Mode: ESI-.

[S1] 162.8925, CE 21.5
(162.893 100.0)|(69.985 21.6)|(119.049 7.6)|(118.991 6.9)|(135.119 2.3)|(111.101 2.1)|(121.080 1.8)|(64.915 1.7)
Reads as inorganic or metal-containing ion. A better scan would help confirm this. (p = 0.78) The spectrum may be mixed. Eluted at 1464 s.

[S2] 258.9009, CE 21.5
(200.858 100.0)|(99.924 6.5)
Reads as inorganic or metal-containing ion. A better scan would help confirm this. (p = 0.78). Eluted at 1464 s.

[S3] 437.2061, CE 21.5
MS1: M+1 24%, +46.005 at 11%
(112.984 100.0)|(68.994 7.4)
Tentative composition C23H30N2NaO5-. Another ion of the same compound would help confirm this. Eluted at 1465 s.

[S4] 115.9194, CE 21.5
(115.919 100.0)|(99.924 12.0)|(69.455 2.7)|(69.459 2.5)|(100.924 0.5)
Reads as inorganic or metal-containing ion. A better scan would help confirm this. (p = 0.78). Eluted at 1465 s.

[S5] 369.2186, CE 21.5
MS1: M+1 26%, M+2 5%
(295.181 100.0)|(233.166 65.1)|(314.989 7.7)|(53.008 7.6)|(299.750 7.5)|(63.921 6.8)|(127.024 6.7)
Tentative composition C22H29N2O3-. (p = 0.74). Eluted at 1465 s.
Fragment ions: 295.181 = C19H23N2O- (C3H6O2 lost); 233.166 = C14H21N2O-

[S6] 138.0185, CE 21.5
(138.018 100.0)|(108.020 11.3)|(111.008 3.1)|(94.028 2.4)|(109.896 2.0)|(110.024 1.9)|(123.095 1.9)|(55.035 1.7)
Reads as inorganic or metal-containing ion. A better scan would help confirm this. (p = 0.77). Eluted at 1465 s.

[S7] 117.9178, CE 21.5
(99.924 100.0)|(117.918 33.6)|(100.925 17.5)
Reads as inorganic or metal-containing ion. A better scan would help confirm this. (p = 0.77) The spectrum may be mixed. Eluted at 1465 s.

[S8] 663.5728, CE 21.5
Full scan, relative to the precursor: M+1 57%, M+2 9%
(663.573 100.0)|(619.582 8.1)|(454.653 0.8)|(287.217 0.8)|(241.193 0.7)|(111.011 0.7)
Losses from the precursor: CO2 to 619.582. Formula candidates: C45H75O3- (45% of fragment height). Top candidate: [M-H]- of C45H76O3. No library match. Eluted at 1466 s.

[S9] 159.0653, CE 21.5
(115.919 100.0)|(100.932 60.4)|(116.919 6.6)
Reads as inorganic or metal-containing ion. (p = 0.80) The spectrum may be mixed. Eluted at 1466 s.

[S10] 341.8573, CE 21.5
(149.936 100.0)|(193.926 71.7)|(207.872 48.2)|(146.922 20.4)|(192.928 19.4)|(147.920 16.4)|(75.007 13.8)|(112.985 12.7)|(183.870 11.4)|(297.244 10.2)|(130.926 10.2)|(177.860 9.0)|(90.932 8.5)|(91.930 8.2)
Reads as inorganic or metal-containing ion. (p = 0.80). Eluted at 1466 s.

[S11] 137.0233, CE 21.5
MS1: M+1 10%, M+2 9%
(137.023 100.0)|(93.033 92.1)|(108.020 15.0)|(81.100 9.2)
Reads as inorganic or metal-containing ion. A better scan would help confirm this. (p = 0.78). Eluted at 1466 s.

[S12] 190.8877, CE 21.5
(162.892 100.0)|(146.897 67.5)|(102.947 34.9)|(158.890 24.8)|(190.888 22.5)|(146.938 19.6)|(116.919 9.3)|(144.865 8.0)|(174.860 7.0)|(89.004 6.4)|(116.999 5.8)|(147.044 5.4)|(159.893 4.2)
Reads as inorganic or metal-containing ion. (p = 0.80) The spectrum may be mixed. Eluted at 1466 s.

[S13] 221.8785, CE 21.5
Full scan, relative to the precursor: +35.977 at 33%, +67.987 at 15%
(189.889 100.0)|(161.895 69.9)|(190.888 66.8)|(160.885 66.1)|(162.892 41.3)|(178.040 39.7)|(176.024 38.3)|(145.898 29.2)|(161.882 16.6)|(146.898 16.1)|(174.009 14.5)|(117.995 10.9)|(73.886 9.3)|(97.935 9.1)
Reads as inorganic or metal-containing ion. (p = 0.80). Eluted at 1466 s.

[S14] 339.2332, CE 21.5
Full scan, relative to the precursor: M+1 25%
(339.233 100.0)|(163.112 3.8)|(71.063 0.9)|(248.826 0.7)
Tentative composition C23H31O2-. Eluted at 1467 s.

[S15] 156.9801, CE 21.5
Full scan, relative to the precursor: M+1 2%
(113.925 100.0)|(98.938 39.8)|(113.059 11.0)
Reads as inorganic or metal-containing ion. (p = 0.80). Eluted at 1467 s.

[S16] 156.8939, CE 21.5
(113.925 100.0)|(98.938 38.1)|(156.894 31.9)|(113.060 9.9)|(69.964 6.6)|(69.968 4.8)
Reads as inorganic or metal-containing ion. (p = 0.80) The spectrum may be mixed. Eluted at 1467 s.

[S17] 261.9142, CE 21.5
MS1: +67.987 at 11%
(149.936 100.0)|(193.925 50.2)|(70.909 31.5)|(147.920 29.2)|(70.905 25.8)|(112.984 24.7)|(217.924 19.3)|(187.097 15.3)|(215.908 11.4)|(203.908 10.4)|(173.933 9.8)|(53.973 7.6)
Reads as inorganic or metal-containing ion. (p = 0.80). Eluted at 1467 s.

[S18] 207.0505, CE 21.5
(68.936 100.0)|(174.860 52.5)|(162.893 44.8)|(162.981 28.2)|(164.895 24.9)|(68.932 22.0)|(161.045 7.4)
Reads as inorganic or metal-containing ion. A better scan would help confirm this. (p = 0.78) The spectrum may be mixed. Eluted at 1467 s.

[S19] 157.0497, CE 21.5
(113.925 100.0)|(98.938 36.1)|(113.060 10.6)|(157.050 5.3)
Reads as inorganic or metal-containing ion. (p = 0.80) The spectrum may be mixed. Eluted at 1467 s.

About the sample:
Organism: Solanum lycopersicum
Instrument: Thermo Q Exactive Plus Orbitrap
Sample: material: roots; strain: Moneymaker; extract: isopropanol/chloroform/methanol lipid extraction; method: C30 reversed phase, negative mode; treatment: hypoxia (48 h waterlogging)
Data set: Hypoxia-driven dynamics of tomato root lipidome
